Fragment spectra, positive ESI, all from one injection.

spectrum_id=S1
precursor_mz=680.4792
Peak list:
439.204 = 56 <C26H32O4P+>
495.266 = 216 <C30H40O4P+>
551.329 = 270 <C34H48O4P+>
607.391 = 386 <C38H56O4P+ (loss of C4H11N)>
663.452 = 999 <C42H64O4P+ (loss of NH3)>
680.479 = 118 <C42H67NO4P+ precursor>
Annotation: Likely Tris(2,4-di-tert-butylphenyl)phosphate, CC(C)(C)c1ccc(OP(=O)(Oc2ccc(C(C)(C)C)cc2C(C)(C)C)Oc2ccc(C(C)(C)C)cc2C(C)(C)C)c(C(C)(C)C)c1 (C42H63O4P, [M+NH4]+). It comes off at 7.7 min.
Chance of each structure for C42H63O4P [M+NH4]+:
Tris(2,4-di-tert-butylphenyl)phosphate, CC(C)(C)c1ccc(OP(=O)(Oc2ccc(C(C)(C)C)cc2C(C)(C)C)Oc2ccc(C(C)(C)C)cc2C(C)(C)C)c(C(C)(C)C)c1 73%
tris(3,5-ditert-butylphenyl) phosphate, CC(C)(C)c1cc(OP(=O)(Oc2cc(C(C)(C)C)cc(C(C)(C)C)c2)Oc2cc(C(C)(C)C)cc(C(C)(C)C)c2)cc(C(C)(C)C)c1 4%
other 23%

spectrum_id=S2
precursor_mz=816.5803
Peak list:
184.073 = 442
185.076 = 95
186.078 = 79
187.082 = 25
633.521 = 48
654.603 = 21
757.512 = 268 <C43H75NaO7P+ (loss of C3H9N)>
758.560 = 999
Annotation: Ion C46H84NNaO7P+, likely [M+Na]+ of C46H84NO7P; structure open. It comes off at 7.4 min.

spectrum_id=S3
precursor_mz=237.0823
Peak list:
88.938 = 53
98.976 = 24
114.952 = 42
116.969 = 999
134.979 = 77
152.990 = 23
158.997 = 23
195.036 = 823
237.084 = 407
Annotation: Probably not a sample metabolite as such: calcium adduct ion, CaC8H21O3S+. It comes off at 7.8 min.

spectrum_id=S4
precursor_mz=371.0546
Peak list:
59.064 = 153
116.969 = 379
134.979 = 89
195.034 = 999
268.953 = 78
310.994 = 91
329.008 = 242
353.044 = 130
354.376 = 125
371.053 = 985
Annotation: Reads as metal adduct ion. A better scan would help confirm this. It comes off at 5.9 min.

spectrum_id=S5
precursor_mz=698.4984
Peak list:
119.087 = 283 <C9H11+>
413.327 = 49 <C24H45O5+>
547.398 = 69 <C33H55O6+>
561.377 = 33
681.471 = 999 <C42H65O7+ (loss of NH3)>
698.498 = 353 <C42H68NO7+ precursor>
Annotation: Ion formula probably C42H68NO7+. It comes off at 6.2 min.
Chance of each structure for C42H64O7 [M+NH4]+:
CCCCCCCCCCCCCCCCCC(=O)OCC(O)C1OC(c2ccc(C)c(C)c2)OC2COC(c3ccc(C)c(C)c3)OC21 14%
other 86%

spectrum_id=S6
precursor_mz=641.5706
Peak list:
339.294 = 85
341.304 = 134 <C21H41O3+>
605.552 = 999 <C39H73O4+ (loss of 2 H2O)>
623.555 = 117
623.578 = 39
641.575 = 56 <C39H77O6+ precursor>
Annotation: Ion formula probably C39H77O6+. It comes off at 7.0 min.

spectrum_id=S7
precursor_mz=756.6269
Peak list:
184.074 = 90
236.238 = 152 <C16H30N+>
264.268 = 94 <C18H34N+>
558.557 = 122
576.571 = 370 <C38H74NO2+>
594.579 = 56 <C38H76NO3+>
613.560 = 68 <C41H73O3+>
614.553 = 108
615.558 = 999 <C37H75O6+>
738.621 = 862 <C44H84NO7+ (loss of H2O)>
Annotation: Ion formula probably C44H86NO8+. A better scan would help confirm this. It comes off at 7.5 min.

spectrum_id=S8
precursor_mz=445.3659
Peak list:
139.077 = 98 <C8H11O2+>
289.290 = 109 <C21H37+>
307.302 = 151 <C21H39O+>
341.023 = 48
385.353 = 58
403.354 = 73
417.371 = 100 <C28H49O2+ (loss of CO)>
427.355 = 170 <C29H47O2+ (loss of H2O)>
428.361 = 140
445.368 = 999 <C29H49O3+ precursor>
Annotation: Ion formula probably C29H49O3+. It comes off at 5.9 min.
Chance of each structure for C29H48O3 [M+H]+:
Cc1c(C)c2c(c(C)c1O)CC(=O)C(C)(CCCC(C)CCCC(C)CCCC(C)C)O2 7%
Cc1c(C)c2c(c(C=O)c1O)CCC(C)(CCCC(C)CCCC(C)CCCC(C)C)O2 6%
Cc1c(C)c2c(c(C)c1O)C(=O)CC(C)(CCCC(C)CCCC(C)CCCC(C)C)O2 4%
other 83%

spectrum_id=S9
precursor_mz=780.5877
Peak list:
184.074 = 14 <C5H15NO4P+>
307.300 = 10
389.305 = 333 <C25H41O3+>
392.292 = 124 <C20H43NO4P+>
466.330 = 8
512.314 = 22 <C27H47NO6P+>
597.484 = 16 <C32H70O7P+>
639.570 = 104 <C43H75O3+>
721.475 = 31
780.585 = 999 <C45H83NO7P+ precursor>
Annotation: A weak lead: PE O-40:5, C45H82NO7P, [M+H]+. It comes off at 7.8 min.

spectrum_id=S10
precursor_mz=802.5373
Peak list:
146.983 = 10 <C2H5NaO4P+>
184.073 = 16
597.480 = 16
619.468 = 159
743.460 = 156 <C41H69NaO8P+ (loss of C3H9N)>
756.559 = 12
757.562 = 11
780.538 = 8
799.934 = 7
802.534 = 999 <C44H78NNaO8P+ precursor>
Annotation: Probably PC 36:5, C44H78NO8P, as [M+Na]+. It comes off at 5.9 min.

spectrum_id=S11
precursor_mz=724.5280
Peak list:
203.180 = 57 <C15H23+>
266.284 = 60 <C18H36N+>
269.227 = 50 <C20H29+>
279.269 = 62 <C19H35O+>
361.274 = 999 <C23H37O3+>
364.262 = 680
484.283 = 117 <C25H43NO6P+>
583.508 = 422 <C39H67O3+>
706.513 = 64 <C41H73NO6P+ (loss of H2O)>
724.526 = 773 <C41H75NO7P+ precursor>
Annotation: A weak lead: PE O-36:5, C41H74NO7P, [M+H]+. It comes off at 6.8 min.

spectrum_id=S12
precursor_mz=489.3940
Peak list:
59.064 = 75
137.094 = 41
165.090 = 53 <C10H13O2+>
177.089 = 120
195.039 = 110
237.081 = 111
295.132 = 71
364.366 = 62
429.374 = 639 <C29H49O2+ (loss of C2H4O2)>
489.399 = 999 <C31H53O4+ precursor>
Annotation: Ion formula probably C31H53O4+. A better scan would help confirm this. It comes off at 5.8 min.

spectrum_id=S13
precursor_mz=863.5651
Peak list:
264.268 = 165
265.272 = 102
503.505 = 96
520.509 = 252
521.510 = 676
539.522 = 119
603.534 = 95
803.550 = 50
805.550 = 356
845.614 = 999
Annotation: Ion formula probably C45H84O13P+. It comes off at 5.9 min.

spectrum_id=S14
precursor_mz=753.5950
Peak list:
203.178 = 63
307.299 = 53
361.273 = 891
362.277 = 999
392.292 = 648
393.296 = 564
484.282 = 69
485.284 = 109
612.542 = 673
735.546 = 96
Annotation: Candidate ion formulas, none certain: C43H81N2O8+ 0.14. It comes off at 7.4 min.

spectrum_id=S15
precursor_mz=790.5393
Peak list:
184.074 = 141 <C5H15NO4P+>
605.551 = 211 <C39H73O4+>
649.520 = 999 <C43H69O4+>
732.555 = 33
782.571 = 72
Annotation: Ion formula probably C45H77NO8P+. It comes off at 6.5 min.

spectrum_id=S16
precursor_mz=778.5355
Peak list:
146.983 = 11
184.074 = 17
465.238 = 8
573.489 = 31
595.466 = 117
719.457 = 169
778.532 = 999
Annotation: Ion formula probably C42H78NNaO8P+. It comes off at 5.9 min.

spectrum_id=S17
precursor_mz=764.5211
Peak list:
184.072 = 267
337.274 = 43 <C21H37O3+>
339.290 = 41 <C21H39O3+>
623.501 = 999
706.535 = 873
Annotation: Ion formula probably C43H75NO8P+. Likely class: Glycerophospholipids. It comes off at 6.2 min.

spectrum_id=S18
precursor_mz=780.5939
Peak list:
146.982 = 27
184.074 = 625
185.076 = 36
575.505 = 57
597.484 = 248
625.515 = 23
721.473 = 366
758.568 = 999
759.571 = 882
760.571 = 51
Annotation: Ion formula probably C42H84N3NaO6P+. Another ion of the same compound would help confirm this. It comes off at 6.6 min.

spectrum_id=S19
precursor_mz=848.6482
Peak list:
184.074 = 152 <C5H15NO4P+>
185.077 = 5
789.613 = 32 <C48H86O6P+ (loss of C2H5NO)>
790.620 = 222 <C47H85NO6P+ (loss of C3H6O)>
848.651 = 999 <C50H91NO7P+ precursor>
Annotation: Ion formula probably C50H91NO7P+. Another ion of the same compound would help confirm this. It comes off at 7.7 min.

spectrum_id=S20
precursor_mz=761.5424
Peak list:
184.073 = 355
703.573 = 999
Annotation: Ion formula probably C40H78N2O9P+. A better scan would help confirm this. It comes off at 6.1 min.

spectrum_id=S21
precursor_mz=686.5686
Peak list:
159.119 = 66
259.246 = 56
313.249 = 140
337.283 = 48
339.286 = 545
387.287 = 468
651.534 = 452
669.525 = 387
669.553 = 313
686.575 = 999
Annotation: The ion is C43H76NO5+. A better scan would help confirm this. It comes off at 7.8 min.

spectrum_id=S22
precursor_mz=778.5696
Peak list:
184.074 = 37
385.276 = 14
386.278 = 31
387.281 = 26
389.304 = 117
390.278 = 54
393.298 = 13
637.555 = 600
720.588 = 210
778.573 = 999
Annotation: Ion formula probably C45H81NO7P+. A better scan would help confirm this. It comes off at 7.3 min.

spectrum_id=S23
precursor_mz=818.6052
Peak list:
184.074 = 235 <C5H15NO4P+>
760.584 = 539
818.604 = 999 <C48H85NO7P+ precursor>
Annotation: Ion C48H85NO7P+, likely [M+H]+ of C48H84NO7P; structure open. It comes off at 6.8 min.

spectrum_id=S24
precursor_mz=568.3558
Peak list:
327.081 = 102 <C18H16O4P+>
383.141 = 146 <C22H24O4P+>
439.203 = 515 <C26H32O4P+>
495.268 = 420 <C30H40O4P+ (loss of C4H11N)>
551.328 = 999 <C34H48O4P+ (loss of NH3)>
568.355 = 88 <C34H51NO4P+ precursor>
Annotation: Ion C34H51NO4P+, likely [M+NH4]+ of C34H47O4P; structure open. It comes off at 5.8 min.
Chance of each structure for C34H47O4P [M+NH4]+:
bis(2,4-ditert-butylphenyl) phenyl phosphate, CC(C)(C)c1ccc(OP(=O)(Oc2ccccc2)Oc2ccc(C(C)(C)C)cc2C(C)(C)C)c(C(C)(C)C)c1 22%
CC(C)(C)c1ccc(OP(=O)(Oc2ccc(C(C)(C)C)cc2)Oc2ccc(C(C)(C)C)cc2C(C)(C)C)cc1 (in silico) 12%
other 66%

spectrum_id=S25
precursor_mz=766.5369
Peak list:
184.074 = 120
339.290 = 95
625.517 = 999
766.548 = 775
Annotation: The ion is C43H77NO8P+. It comes off at 6.6 min.

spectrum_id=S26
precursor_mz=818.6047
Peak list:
184.074 = 172 <C5H15NO4P+>
635.536 = 8
759.525 = 46
760.584 = 396
818.606 = 999 <C48H85NO7P+ precursor>
Annotation: Probably PC O-40:7, C48H84NO7P, as [M+H]+. It comes off at 7.2 min.

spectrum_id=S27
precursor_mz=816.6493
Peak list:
184.074 = 267 <C5H15NO4P+>
758.567 = 999 <C42H81NO8P+ (loss of C4H10)>
808.579 = 29
Annotation: Ion C46H91NO8P+, likely [M+H]+ of C46H90NO8P; structure open. It comes off at 6.6 min.

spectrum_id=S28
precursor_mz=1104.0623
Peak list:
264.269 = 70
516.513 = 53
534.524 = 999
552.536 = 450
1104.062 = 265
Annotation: Ion formula probably C70H139N2O6+. Some main peaks are unassigned, so the spectrum may be mixed. It comes off at 7.3 min.

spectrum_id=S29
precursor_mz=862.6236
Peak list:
184.074 = 44
264.268 = 284 <C18H34N+>
502.497 = 145 <C34H64NO+>
520.507 = 917 <C34H66NO2+>
538.518 = 167 <C34H68NO3+>
682.562 = 51 <C40H76NO7+>
802.544 = 75
804.551 = 422 <C42H78NO13+ (loss of C4H10)>
844.610 = 964 <C46H86NO12+ (loss of H2O)>
862.621 = 999 <C46H88NO13+ precursor>
Annotation: A weak lead: Hex2Cer 34:1;O2, C46H87NO13, [M+H]+. It comes off at 5.9 min.

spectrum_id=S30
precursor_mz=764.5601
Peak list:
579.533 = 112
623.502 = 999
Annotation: Ion formula probably C44H79NO7P+. A better scan would help confirm this. It comes off at 6.4 min.

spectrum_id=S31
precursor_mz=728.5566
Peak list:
294.316 = 22 <C20H40N+>
307.300 = 26 <C21H39O+>
337.274 = 534 <C21H37O3+>
339.290 = 62 <C21H39O3+>
390.276 = 29 <C20H41NO4P+>
392.292 = 273 <C20H43NO4P+>
460.279 = 41
587.539 = 186 <C39H71O3+>
710.545 = 22 <C41H77NO6P+ (loss of H2O)>
728.557 = 999 <C41H79NO7P+ precursor>
Annotation: A weak lead: PE O-36:3, C41H78NO7P, [M+H]+. It comes off at 7.5 min.

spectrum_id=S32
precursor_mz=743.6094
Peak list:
184.074 = 292 <C5H15NO4P+>
601.520 = 76
602.522 = 999
Annotation: Probably SM 37:2;O2, C42H83N2O6P, as [M+H]+. A better scan would help confirm this. It comes off at 6.6 min.

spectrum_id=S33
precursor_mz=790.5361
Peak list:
184.074 = 63
369.352 = 236
404.388 = 80
607.469 = 129
731.462 = 127 <C40H69NaO8P+ (loss of C3H9N)>
780.553 = 46
781.551 = 34
782.574 = 43
783.572 = 38
790.538 = 999 <C43H78NNaO8P+ precursor>
Annotation: Ion formula probably C43H78NNaO8P+. It comes off at 6.1 min.

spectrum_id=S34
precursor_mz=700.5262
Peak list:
266.285 = 22
279.268 = 28 <C19H35O+>
337.274 = 620 <C21H37O3+>
364.261 = 270 <C18H39NO4P+>
460.284 = 41 <C23H43NO6P+>
559.506 = 181 <C37H67O3+>
682.521 = 21
700.527 = 999 <C39H75NO7P+ precursor>
Annotation: A weak lead: PE O-34:3, C39H74NO7P, [M+H]+. It comes off at 6.9 min.

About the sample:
Organism: Homo sapiens
This injection: material: fasted plasma; method: positive mode QTOF; clinical group: bipolar disorder (type I)
Project: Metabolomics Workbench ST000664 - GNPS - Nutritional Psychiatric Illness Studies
